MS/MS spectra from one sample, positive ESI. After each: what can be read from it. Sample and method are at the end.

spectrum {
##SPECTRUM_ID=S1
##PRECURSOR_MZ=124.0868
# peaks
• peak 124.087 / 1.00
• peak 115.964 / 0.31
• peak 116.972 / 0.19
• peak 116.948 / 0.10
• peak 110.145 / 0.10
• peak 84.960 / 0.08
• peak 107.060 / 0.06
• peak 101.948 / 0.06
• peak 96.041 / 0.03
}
Tentative composition C6H10N3+. This scan alone may not settle the call. Retention 793 s.

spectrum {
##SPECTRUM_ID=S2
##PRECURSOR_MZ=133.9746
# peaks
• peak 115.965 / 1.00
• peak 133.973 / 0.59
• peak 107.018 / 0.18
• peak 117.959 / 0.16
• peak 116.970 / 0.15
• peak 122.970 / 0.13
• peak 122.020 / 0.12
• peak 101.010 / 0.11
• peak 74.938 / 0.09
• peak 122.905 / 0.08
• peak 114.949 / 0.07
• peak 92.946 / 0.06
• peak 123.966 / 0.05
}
Likely inorganic or metal-containing ion. Confidence 0.80. Retention 795 s.

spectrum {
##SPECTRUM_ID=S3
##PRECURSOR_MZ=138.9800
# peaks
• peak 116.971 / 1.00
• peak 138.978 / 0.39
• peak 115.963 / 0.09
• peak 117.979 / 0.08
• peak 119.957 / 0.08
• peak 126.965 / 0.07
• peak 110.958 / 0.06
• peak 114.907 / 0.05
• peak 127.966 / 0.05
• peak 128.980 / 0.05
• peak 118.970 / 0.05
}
Likely inorganic or metal-containing ion. Confidence 0.80. Retention 798 s.

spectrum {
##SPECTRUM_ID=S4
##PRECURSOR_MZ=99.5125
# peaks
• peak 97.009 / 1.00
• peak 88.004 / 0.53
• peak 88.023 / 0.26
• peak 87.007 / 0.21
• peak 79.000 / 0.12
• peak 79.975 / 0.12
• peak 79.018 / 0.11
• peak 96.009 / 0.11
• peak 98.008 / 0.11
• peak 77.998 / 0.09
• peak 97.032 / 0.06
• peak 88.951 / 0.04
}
No formula scored well. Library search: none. Retention 803 s.

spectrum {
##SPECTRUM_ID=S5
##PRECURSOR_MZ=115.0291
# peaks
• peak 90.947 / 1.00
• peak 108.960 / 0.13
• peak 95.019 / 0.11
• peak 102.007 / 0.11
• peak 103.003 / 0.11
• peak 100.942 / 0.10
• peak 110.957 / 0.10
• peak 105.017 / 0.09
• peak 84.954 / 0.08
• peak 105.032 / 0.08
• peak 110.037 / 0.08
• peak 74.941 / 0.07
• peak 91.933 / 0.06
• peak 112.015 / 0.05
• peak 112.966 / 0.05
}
Likely inorganic or metal-containing ion. Confidence 0.80. Retention 809 s.

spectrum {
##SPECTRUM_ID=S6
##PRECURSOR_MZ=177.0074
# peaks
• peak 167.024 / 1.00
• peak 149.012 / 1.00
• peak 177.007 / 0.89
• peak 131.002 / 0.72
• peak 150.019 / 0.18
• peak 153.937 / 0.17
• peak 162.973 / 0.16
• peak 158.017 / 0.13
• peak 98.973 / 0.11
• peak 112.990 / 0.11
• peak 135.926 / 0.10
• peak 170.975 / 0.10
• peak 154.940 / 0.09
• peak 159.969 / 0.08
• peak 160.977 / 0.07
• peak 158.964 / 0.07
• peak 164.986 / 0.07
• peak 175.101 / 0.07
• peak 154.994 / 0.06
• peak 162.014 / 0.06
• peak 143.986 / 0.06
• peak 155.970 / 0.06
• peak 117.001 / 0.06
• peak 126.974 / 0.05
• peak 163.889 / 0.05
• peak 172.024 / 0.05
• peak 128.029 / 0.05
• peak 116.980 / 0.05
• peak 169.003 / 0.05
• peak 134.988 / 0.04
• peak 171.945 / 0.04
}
Likely metal adduct ion. This scan alone may not settle the call. Confidence 0.95. Retention 810 s.

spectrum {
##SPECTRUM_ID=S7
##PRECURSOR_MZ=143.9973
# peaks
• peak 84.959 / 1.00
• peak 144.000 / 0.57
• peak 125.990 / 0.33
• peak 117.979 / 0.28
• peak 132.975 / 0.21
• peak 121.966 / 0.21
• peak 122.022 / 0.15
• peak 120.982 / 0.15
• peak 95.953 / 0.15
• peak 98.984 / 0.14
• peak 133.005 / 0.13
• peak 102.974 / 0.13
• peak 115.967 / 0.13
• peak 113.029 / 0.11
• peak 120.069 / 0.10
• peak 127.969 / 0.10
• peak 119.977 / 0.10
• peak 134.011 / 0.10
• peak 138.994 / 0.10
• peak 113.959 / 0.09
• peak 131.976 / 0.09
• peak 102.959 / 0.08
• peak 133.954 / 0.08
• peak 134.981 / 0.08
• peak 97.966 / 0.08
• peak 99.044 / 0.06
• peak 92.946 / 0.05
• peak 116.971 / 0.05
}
Likely inorganic or metal-containing ion. This scan alone may not settle the call. Confidence 0.78. Retention 811 s.

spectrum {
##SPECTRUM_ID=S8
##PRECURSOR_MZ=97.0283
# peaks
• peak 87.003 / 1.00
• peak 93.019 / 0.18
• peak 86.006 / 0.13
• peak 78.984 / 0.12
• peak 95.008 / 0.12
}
Tentative composition C5H5O2+. Retention 813 s.

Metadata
Source: Mus musculus
MS platform: Bruker impact HD (Q-TOF)
Sample metadata: material: maternal liver; time: embryonic day 17.5
Dataset: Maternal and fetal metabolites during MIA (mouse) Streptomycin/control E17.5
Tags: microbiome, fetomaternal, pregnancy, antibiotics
